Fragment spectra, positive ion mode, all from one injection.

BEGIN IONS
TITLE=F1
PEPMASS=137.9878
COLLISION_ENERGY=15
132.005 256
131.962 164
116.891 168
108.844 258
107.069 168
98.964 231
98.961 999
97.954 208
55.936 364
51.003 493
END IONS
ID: Likely inorganic or metal-containing ion. This scan alone may not settle the call. (p = 0.78). RT = 334 s

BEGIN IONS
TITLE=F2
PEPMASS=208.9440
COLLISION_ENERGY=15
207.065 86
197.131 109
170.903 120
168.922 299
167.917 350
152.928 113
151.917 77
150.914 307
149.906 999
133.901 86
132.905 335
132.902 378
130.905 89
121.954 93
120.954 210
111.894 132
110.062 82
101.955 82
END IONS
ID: Likely inorganic or metal-containing ion. (p = 0.80). RT = 336 s

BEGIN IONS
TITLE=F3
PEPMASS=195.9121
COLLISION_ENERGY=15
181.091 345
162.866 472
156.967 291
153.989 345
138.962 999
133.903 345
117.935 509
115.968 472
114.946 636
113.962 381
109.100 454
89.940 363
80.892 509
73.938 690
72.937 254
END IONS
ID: Likely inorganic or metal-containing ion. This scan alone may not settle the call. (p = 0.78). RT = 339 s

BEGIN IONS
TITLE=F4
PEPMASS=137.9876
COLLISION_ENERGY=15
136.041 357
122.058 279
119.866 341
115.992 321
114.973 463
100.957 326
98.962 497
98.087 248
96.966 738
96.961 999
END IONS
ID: Likely inorganic or metal-containing ion. This scan alone may not settle the call. (p = 0.78). RT = 343 s

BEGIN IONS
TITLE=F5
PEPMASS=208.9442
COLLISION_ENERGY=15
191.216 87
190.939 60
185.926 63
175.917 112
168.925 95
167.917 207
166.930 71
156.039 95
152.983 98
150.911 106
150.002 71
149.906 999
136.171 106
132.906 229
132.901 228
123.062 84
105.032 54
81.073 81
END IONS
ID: Likely inorganic or metal-containing ion. This scan alone may not settle the call. (p = 0.78). RT = 344 s

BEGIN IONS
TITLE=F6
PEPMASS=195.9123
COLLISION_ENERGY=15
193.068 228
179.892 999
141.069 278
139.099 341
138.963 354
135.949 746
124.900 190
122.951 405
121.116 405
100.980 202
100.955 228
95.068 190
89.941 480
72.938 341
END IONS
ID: Likely inorganic or metal-containing ion. This scan alone may not settle the call. (p = 0.78). RT = 347 s

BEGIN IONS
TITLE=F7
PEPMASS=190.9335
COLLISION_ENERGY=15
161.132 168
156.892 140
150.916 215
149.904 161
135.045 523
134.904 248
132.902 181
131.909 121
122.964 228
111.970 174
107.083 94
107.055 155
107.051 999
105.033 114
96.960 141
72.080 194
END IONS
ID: Not annotated. RT = 348 s

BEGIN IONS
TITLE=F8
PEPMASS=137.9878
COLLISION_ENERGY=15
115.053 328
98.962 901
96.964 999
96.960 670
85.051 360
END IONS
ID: Likely inorganic or metal-containing ion. (p = 0.80). RT = 352 s

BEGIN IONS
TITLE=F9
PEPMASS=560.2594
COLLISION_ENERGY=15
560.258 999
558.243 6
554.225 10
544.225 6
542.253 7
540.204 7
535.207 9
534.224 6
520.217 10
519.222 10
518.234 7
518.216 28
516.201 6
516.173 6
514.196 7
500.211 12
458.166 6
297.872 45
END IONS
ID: Neutral losses: H2O to 542.253, C3H6 to 518.216. RT = 403 s

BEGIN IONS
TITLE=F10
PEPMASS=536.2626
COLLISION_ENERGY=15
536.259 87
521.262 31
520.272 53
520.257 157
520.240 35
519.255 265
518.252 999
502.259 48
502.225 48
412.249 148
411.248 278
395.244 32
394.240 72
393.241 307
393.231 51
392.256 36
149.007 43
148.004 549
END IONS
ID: Ion formula C26H43NNaO7S+; adduct and structure open. RT = 415 s

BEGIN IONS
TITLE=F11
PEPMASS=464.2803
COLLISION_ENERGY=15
464.281 595 C26H42NO4S+ (precursor)
251.178 345 C19H23+
215.184 355 C13H27S+
208.066 538
201.162 862
184.132 767
175.148 451 C13H19+
161.131 519
159.117 456 C12H15+
147.118 668 C11H15+
133.102 683 C10H13+
131.087 289
126.022 999 C2H8NO3S+
121.101 291 C9H13+
119.088 377
107.087 293 C8H11+
105.070 433 C8H9+
93.069 292
END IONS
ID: Tentatively CC(CCC(=O)NCCS(=O)(=O)O)C1CCC2C3CC=C4CC(O)CCC4(C)C3CCC12C or a related isomer (C26H43NO5S, [M+H-H2O]+). (p = 0.56). RT = 415 s

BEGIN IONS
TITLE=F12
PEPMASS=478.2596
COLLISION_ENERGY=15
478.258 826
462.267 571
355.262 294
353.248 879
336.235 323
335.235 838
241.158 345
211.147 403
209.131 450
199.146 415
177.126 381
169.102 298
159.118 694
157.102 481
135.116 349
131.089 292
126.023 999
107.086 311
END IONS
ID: No annotation. RT = 417 s

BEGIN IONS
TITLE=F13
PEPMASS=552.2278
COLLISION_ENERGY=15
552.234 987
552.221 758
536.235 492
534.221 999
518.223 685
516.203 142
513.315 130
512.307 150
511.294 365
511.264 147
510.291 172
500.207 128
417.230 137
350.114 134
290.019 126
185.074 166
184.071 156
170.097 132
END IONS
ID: Neutral losses: H2O to 534.221. RT = 420 s

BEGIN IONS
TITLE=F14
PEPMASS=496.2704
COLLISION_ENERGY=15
463.273 358
462.265 999
337.253 688 C24H33O+ (loss of C2H9NO5S)
335.236 621 C24H31O+ (loss of C2H11NO5S)
319.239 628
227.141 440
213.163 295 C16H21+
209.132 825 C16H17+
208.063 493 C7H14NO4S+
185.132 337 C14H17+
183.117 464 C14H15+
169.102 348 C13H13+
159.118 580 C12H15+
157.101 377 C12H13+
145.100 368
126.022 896 C2H8NO3S+
119.085 335 C9H11+
105.072 299 C5H13S+
END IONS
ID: Ion formula C26H42NO6S+; adduct and structure open. (p = 1.00). RT = 423 s

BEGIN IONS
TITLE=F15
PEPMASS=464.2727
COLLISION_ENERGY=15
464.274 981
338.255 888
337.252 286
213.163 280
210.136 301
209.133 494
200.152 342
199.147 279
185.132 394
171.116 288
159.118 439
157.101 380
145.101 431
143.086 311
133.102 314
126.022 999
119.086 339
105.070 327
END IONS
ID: No annotation. RT = 430 s

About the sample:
Acquired on: Waters SYNAPT G2-S
